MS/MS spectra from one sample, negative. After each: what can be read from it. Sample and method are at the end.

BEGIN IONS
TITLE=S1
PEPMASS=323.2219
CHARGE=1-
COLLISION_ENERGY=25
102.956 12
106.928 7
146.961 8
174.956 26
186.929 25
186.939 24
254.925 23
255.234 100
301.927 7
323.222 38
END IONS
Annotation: Composition C17H32NaO4-; not identified further. This ion alone may not settle the call. Retention 253 s.

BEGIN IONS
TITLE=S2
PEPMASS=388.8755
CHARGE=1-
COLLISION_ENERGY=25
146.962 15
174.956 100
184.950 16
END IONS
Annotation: Likely inorganic or metal-containing ion. A better scan would help confirm this. Retention 254 s.

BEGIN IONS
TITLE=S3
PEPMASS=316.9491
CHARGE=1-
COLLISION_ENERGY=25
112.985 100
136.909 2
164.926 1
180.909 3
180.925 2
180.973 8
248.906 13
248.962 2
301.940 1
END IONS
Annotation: Likely inorganic or metal-containing ion. Retention 254 s.

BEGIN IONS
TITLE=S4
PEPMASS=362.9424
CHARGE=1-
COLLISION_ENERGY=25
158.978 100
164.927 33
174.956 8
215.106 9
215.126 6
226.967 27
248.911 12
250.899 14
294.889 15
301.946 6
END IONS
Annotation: Likely inorganic or metal-containing ion. Retention 254 s.

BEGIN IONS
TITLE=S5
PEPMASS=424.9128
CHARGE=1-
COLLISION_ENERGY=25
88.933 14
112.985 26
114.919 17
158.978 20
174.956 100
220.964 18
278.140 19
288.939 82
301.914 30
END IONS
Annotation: Likely inorganic or metal-containing ion. Retention 254 s.

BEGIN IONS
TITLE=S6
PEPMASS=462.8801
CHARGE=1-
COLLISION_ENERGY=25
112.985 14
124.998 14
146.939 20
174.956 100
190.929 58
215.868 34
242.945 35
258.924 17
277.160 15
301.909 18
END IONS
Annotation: Likely inorganic or metal-containing ion. Retention 254 s.

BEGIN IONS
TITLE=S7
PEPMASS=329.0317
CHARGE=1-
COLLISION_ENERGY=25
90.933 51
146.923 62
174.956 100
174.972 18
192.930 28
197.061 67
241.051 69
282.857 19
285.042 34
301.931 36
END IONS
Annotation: Main product ions: 285.042 C15H9O6-, 241.051 C14H9O4-, 197.061 C13H9O2-. Ion C16H9O8-, likely [M-H]- of C16H10O8; structure open. Some main peaks are unassigned, so the spectrum may be mixed. The spectrum may be mixed. Retention 254 s.

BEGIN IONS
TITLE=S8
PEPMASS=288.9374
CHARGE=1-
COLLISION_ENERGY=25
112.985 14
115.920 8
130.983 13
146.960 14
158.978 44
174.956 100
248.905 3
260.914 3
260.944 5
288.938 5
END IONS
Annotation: Likely inorganic or metal-containing ion. Retention 255 s.

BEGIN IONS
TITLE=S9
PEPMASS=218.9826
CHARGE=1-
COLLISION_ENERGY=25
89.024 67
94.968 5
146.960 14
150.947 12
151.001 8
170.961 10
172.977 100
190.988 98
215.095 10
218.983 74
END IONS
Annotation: Likely inorganic or metal-containing ion. Retention 256 s.

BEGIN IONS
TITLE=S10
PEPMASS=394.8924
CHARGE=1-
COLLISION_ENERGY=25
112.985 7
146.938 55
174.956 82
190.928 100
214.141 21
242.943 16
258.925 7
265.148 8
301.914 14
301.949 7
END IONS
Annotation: Likely inorganic or metal-containing ion. Retention 256 s.

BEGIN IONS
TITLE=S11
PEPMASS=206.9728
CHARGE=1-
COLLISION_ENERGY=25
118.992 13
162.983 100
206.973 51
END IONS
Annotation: Likely inorganic or metal-containing ion. A better scan would help confirm this. Retention 256 s.

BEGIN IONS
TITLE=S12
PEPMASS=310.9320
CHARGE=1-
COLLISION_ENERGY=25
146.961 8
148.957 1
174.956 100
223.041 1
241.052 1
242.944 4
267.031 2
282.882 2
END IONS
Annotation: Likely inorganic or metal-containing ion. Retention 257 s.

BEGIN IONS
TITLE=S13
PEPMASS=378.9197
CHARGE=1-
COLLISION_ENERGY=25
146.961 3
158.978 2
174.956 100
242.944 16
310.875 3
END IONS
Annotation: Likely inorganic or metal-containing ion. Retention 257 s.

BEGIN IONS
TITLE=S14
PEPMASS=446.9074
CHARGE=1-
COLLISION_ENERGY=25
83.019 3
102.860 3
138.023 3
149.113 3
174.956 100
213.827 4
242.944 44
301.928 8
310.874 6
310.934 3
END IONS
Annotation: Likely inorganic or metal-containing ion. Retention 257 s.

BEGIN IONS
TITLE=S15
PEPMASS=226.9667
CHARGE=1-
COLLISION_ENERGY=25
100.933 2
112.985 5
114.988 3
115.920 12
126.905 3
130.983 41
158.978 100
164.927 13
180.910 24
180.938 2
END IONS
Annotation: Likely inorganic or metal-containing ion. Retention 258 s.

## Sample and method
Source: Homo sapiens
Instrument: ABI Sciex 6600 TripleTOF
Preparation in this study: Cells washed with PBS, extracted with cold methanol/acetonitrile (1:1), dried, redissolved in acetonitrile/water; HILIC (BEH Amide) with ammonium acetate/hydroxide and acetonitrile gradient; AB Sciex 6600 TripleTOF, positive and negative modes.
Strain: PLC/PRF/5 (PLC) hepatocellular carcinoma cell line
Material: Cultured cells
Genotype: wild type
Run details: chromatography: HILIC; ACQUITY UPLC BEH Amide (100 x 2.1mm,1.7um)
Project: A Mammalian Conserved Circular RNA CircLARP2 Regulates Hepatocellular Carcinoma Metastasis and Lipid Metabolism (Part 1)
